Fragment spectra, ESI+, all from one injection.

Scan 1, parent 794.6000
184.001 <100%>, 653.535 <84%>, 735.535 <72%> C43H76O7P+ loss of C3H9N, 406.271 <8%>, 639.637 <5%> C45H83O+ loss of CH2NO6P, 526.303 <5%>
Annotation?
Ion C46H85NO7P+, likely [M+H]+ of C46H84NO7P; structure open. Class: Glycerophospholipids. A better scan would help confirm this. Confidence 0.73. Retention 3190 s.

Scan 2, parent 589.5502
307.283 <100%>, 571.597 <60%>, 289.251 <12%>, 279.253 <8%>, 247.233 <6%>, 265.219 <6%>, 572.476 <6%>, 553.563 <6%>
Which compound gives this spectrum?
Best ion formula, uncertain: C39H73O3+. A better scan would help confirm this. Some main peaks are unassigned, so the spectrum may be mixed. Retention 3191 s.

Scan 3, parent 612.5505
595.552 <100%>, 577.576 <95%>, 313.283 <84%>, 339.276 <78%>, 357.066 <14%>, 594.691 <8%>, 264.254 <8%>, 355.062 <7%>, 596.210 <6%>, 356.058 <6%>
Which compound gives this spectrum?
Best ion formula, uncertain: C37H74NO5+. A better scan would help confirm this. Retention 3193 s.

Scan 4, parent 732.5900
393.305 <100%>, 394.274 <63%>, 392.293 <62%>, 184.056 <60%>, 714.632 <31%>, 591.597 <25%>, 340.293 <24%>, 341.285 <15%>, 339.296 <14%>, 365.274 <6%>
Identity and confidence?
Best ion formula, uncertain: C41H83NO7P+. A better scan would help confirm this. Retention 3197 s.

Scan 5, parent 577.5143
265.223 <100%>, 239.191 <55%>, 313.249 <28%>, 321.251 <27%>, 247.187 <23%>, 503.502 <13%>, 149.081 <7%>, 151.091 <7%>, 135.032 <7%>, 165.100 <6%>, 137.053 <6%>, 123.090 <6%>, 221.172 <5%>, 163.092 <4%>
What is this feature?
Best ion formula, uncertain: C37H69O4+. Retention 3200 s.

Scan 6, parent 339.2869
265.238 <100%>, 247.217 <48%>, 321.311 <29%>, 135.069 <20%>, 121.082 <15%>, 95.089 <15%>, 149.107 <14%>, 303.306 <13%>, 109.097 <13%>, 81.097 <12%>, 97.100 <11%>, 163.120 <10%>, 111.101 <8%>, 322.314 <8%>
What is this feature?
Best ion formula, uncertain: C21H39O3+. A better scan would help confirm this. Some main peaks are unassigned, so the spectrum may be mixed. Retention 3202 s.

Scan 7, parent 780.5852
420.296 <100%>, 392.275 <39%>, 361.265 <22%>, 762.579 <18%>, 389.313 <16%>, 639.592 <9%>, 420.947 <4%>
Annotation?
Best ion formula, uncertain: C45H83NO7P+. Retention 3207 s.

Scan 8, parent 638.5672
339.258 <100%>, 621.547 <65%> C39H73O5+ loss of NH3, 603.558 <61%>
What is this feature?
Best ion formula, uncertain: C39H76NO5+. Confidence 0.54. Retention 3209 s.

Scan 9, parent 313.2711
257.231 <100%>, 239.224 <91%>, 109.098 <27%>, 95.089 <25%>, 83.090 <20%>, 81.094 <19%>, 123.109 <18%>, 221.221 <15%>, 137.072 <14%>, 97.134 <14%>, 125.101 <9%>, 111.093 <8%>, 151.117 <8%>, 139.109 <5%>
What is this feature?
Composition C19H37O3+; not identified further. A better scan would help confirm this. Some main peaks are unassigned, so the spectrum may be mixed. Retention 3212 s.

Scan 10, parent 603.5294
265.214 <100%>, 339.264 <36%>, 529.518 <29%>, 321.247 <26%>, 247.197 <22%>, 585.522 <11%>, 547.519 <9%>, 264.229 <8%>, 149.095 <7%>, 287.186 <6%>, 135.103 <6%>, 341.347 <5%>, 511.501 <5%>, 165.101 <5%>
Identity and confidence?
Best ion formula, uncertain: C39H71O4+. A better scan would help confirm this. Retention 3213 s.

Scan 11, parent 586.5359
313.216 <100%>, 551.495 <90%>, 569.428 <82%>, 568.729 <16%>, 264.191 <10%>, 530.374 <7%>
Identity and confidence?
Best ion formula, uncertain: C35H72NO5+. Retention 3215 s.

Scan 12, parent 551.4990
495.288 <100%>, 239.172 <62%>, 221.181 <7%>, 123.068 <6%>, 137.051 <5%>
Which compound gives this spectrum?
Composition C35H67O4+; not identified further. A better scan would help confirm this. Retention 3217 s.

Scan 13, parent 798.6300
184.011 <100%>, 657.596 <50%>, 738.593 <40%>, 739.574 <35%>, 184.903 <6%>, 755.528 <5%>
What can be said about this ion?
Best ion formula, uncertain: C46H89NO7P+. Class: Glycerophospholipids. A better scan would help confirm this. Confidence 0.72. Retention 3220 s.

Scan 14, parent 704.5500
392.267 <100%>, 313.230 <20%>, 686.592 <19%>, 184.015 <17%> C7H7NO3P+, 364.237 <17%>, 341.300 <4%> C21H41O3+, 365.215 <4%>, 392.895 <4%>
What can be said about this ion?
Tentatively the lipid PE O-34:1 (C39H78NO7P, [M+H]+). A better scan would help confirm this. Confidence 0.60. Retention 3221 s.

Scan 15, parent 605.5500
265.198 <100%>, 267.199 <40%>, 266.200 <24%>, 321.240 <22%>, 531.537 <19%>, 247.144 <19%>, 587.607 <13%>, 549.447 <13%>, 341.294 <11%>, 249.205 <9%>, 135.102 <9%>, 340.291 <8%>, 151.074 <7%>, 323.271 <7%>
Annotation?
Composition C39H73O4+; not identified further. A better scan would help confirm this. Retention 3222 s.

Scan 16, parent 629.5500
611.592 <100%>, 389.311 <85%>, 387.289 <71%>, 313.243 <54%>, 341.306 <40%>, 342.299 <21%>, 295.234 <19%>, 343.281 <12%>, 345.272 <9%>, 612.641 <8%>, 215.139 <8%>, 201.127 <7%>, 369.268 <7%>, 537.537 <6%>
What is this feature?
Composition C41H73O4+; not identified further. A better scan would help confirm this. Some main peaks are unassigned, so the spectrum may be mixed. Retention 3231 s.

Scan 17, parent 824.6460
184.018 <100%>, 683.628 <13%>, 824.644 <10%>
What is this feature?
Best ion formula, uncertain: C48H91NO7P+. A better scan would help confirm this. Retention 3233 s.

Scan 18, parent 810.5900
751.554 <100%> C44H80O7P+ loss of C2H5NO, 184.001 <92%>, 669.604 <34%>, 792.627 <22%>, 630.639 <16%>, 627.552 <16%>, 625.534 <15%>, 750.588 <14%>, 629.648 <13%>, 648.625 <8%> C42H82NO3+ loss of C4H3O5P, 752.562 <8%> C43H79NO7P+ loss of C3H6O, 793.623 <4%>, 647.695 <4%>
Which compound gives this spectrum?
Best ion formula, uncertain: C46H85NO8P+. A better scan would help confirm this. Confidence 0.54. Retention 3236 s.

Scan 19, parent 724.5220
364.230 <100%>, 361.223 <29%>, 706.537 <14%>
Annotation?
Best ion formula, uncertain: C41H75NO7P+. A better scan would help confirm this. Retention 3239 s.

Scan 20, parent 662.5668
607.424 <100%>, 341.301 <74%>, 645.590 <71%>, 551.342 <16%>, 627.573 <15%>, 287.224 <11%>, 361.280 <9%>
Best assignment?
Best ion formula, uncertain: C41H76NO5+. Some main peaks are unassigned, so the spectrum may be mixed. Retention 3245 s.

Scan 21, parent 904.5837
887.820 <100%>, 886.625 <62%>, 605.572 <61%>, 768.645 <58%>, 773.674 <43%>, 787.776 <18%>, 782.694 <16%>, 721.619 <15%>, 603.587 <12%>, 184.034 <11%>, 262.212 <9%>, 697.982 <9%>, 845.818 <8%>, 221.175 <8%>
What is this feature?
Best ion formula, uncertain: C47H87NO13P+. Some main peaks are unassigned, so the spectrum may be mixed. Retention 3248 s.

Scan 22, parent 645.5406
287.202 <100%> C19H27O2+, 341.307 <84%> C21H41O3+, 627.588 <65%>, 269.192 <25%>, 361.300 <24%>, 203.123 <12%>, 628.527 <7%>, 189.123 <6%>, 259.211 <6%>, 288.141 <4%>
What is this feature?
Best ion formula, uncertain: C41H73O5+. Retention 3249 s.

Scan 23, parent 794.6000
183.997 <100%> C3H7NO6P+, 653.576 <95%>, 613.605 <51%>, 735.549 <35%>, 614.623 <27%> C42H80NO+ loss of C4H5O6P, 264.208 <20%>, 406.261 <20%>, 631.650 <16%>, 265.217 <14%> C17H29O2+, 612.624 <10%>, 632.655 <8%>, 389.284 <7%>, 615.639 <7%> C43H83O+ loss of C3H2NO6P, 776.696 <5%>
Identity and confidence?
Best ion formula, uncertain: C46H85NO7P+. A better scan would help confirm this. Confidence 0.71. Retention 3252 s.

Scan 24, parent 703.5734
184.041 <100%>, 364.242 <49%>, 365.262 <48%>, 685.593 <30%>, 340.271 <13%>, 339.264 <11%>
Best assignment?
Tentative formulas, best first: C39H80N2O6P+, score 0.09. Retention 3253 s.

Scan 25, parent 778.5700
392.270 <100%>, 387.267 <41%>, 760.582 <17%>, 637.549 <13%>, 390.240 <6%>, 418.297 <6%>, 393.275 <6%>, 735.521 <5%> C43H76O7P+ loss of C2H5N
Annotation?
Probably PE O-40:6, C45H80NO7P, as [M+H]+. A better scan would help confirm this. Confidence 0.72. Retention 3253 s.

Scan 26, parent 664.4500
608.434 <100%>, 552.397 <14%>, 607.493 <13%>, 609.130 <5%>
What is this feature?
Tentatively Tris(2,4-di-tert-butylphenyl)phosphate, CC(C)(C)c1ccc(OP(=O)(Oc2ccc(C(C)(C)C)cc2C(C)(C)C)Oc2ccc(C(C)(C)C)cc2C(C)(C)C)c(C(C)(C)C)c1 (C42H63O4P, [M+H]+). The selected precursor is its M+1 isotope peak. Confidence 0.64. Retention 3258 s.

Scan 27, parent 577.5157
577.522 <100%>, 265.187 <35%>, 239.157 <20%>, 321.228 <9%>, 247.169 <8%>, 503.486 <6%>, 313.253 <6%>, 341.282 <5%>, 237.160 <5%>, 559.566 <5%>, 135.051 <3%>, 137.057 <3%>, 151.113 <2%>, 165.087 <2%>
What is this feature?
Best ion formula, uncertain: C37H69O4+. A better scan would help confirm this. Retention 3263 s.

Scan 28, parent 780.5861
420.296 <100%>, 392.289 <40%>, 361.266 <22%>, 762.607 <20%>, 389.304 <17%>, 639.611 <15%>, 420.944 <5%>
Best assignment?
Composition C45H83NO7P+; not identified further. A better scan would help confirm this. Retention 3269 s.

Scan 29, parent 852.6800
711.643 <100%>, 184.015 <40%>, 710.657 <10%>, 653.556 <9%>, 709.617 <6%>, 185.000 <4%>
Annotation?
Best ion formula, uncertain: C50H95NO7P+. A better scan would help confirm this. Retention 3279 s.

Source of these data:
Organism: Homo sapiens
Acquired on: LTQ Orbitrap Velos
Preparation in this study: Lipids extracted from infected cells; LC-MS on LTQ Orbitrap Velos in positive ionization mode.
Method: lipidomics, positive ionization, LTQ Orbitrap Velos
Material: cells
Time: 36 h post-infection
Treatment: icSARS-CoV delta ORF6 mutant infection
Strain: 2B4
Dose: MOI 5
Title: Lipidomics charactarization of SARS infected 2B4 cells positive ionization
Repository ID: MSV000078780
